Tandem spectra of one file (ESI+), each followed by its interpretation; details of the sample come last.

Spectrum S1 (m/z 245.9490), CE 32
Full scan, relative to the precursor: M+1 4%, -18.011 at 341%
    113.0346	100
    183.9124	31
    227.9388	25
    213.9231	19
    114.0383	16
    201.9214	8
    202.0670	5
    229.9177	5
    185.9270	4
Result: Reads as inorganic or metal-containing ion. RT = 1.7 min

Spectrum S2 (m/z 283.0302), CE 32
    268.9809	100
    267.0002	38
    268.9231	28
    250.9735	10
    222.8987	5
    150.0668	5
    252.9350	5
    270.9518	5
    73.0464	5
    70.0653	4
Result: Reads as inorganic or metal-containing ion. The spectrum may be mixed. RT = 1.7 min

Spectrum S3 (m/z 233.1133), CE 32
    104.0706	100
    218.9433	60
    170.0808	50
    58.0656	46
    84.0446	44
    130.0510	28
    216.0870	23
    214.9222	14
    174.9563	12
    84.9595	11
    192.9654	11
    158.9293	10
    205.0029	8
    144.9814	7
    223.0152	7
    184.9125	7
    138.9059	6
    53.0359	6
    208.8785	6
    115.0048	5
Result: Neutral losses: C5H7NO3 to 104.0706. By mass alone: 104.0706 C4H10NO2+, 84.0446 C4H6NO+, 58.0656 C3H8N+. The spectrum may be mixed. RT = 1.8 min

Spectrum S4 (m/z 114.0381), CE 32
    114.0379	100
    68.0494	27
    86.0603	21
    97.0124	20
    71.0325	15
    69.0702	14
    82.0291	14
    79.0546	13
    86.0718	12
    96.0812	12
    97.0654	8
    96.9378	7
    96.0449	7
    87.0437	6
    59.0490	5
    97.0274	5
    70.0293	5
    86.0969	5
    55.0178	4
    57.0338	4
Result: Tentative composition C4H5N2O2+. What was isolated is the M+1 isotope of that ion. The spectrum may be mixed. RT = 1.8 min

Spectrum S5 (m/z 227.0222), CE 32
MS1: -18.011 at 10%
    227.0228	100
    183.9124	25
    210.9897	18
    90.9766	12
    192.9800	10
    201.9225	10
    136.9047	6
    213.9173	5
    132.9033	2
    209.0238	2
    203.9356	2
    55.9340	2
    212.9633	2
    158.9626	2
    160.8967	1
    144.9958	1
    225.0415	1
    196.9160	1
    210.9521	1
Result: Reads as inorganic or metal-containing ion. RT = 1.8 min

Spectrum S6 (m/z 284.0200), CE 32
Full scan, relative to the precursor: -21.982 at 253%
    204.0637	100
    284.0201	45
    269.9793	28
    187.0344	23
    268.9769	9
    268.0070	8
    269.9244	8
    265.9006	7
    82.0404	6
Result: [M+Na]+ of C9H11NO6S, probably tyrosine O-sulfate, NC(Cc1ccc(OS(=O)(=O)O)cc1)C(=O)O. Likely class: Carboxylic acids and derivatives. This ion alone may not settle the call. RT = 1.8 min.
Fragment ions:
- 204.0637 = C9H11NNaO3+ (loss of SO3)
- 284.0201 = C9H11NNaO6S+ precursor

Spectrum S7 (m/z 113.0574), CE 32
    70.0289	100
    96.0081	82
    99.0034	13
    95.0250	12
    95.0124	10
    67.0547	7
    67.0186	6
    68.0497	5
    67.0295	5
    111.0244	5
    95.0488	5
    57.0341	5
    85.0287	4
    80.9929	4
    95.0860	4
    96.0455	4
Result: By mass alone: 70.0289 C3H4NO+, 68.0497 C4H6N+. The spectrum may be mixed. RT = 1.8 min

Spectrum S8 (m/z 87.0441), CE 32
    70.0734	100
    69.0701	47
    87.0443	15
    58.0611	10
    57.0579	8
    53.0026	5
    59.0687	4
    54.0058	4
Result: C4H7O2+; most likely C4H6O2 as [M+H]+. No structure assigned. The spectrum may be mixed. RT = 1.8 min

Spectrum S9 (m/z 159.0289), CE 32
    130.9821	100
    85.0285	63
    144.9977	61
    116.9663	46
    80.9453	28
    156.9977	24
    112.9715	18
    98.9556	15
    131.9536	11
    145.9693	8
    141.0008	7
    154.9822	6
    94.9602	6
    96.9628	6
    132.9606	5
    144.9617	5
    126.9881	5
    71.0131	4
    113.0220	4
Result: Reads as inorganic or metal-containing ion. The spectrum may be mixed. RT = 1.8 min

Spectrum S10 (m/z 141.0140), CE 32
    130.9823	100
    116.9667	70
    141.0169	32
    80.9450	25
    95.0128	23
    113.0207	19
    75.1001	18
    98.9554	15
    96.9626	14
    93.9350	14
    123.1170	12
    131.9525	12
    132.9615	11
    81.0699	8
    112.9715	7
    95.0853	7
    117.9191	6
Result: Reads as inorganic or metal-containing ion. The spectrum may be mixed. RT = 1.8 min

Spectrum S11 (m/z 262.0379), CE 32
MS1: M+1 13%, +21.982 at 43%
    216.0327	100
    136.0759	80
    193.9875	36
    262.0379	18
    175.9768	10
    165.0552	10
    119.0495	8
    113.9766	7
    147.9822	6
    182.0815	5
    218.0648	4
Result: [M+H]+ of C9H11NO6S, probably tyrosine O-sulfate, NC(Cc1ccc(OS(=O)(=O)O)cc1)C(=O)O. RT = 1.8 min.
Structure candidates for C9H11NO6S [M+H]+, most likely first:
- tyrosine O-sulfate, NC(Cc1ccc(OS(=O)(=O)O)cc1)C(=O)O (0.74)
- something else (0.26)
Fragment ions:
- 119.0495 = C8H7O+
- 136.0759 = C8H10NO+ tyrosine immonium
- 165.0552 = C9H9O3+ (loss of H3NO3S)
- 182.0815 = C9H12NO3+ (loss of SO3)
- 216.0327 = C8H10NO4S+ (loss of CH2O2)
- 262.0379 = C9H12NO6S+ precursor

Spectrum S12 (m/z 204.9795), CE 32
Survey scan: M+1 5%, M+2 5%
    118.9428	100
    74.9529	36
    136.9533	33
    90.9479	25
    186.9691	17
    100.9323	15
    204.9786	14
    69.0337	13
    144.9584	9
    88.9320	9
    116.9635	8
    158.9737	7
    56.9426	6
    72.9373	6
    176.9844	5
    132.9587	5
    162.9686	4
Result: Reads as inorganic or metal-containing ion. RT = 1.8 min

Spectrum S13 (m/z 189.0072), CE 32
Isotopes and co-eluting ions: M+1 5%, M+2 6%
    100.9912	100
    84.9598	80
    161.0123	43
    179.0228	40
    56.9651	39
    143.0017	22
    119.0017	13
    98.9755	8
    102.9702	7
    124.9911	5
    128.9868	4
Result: Reads as calcium adduct ion (CaC5H9O5+). RT = 1.8 min

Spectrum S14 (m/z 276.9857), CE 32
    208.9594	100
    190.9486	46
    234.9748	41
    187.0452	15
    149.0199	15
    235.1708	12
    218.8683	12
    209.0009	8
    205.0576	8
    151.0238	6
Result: Reads as inorganic or metal-containing ion. RT = 1.9 min

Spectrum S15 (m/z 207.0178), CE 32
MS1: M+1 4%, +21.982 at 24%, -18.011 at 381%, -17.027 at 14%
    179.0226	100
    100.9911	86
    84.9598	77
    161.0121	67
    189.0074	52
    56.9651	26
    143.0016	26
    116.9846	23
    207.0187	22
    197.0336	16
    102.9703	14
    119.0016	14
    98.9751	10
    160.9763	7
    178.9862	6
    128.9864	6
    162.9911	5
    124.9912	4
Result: Reads as calcium adduct ion (CaC5H11O6+). RT = 1.9 min

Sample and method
Organism or sample type: Homo sapiens
Mass spectrometer: Thermo Q Exactive HF-X Orbitrap
Run type: standard
Material: NIST SRM 1950 blood plasma
Run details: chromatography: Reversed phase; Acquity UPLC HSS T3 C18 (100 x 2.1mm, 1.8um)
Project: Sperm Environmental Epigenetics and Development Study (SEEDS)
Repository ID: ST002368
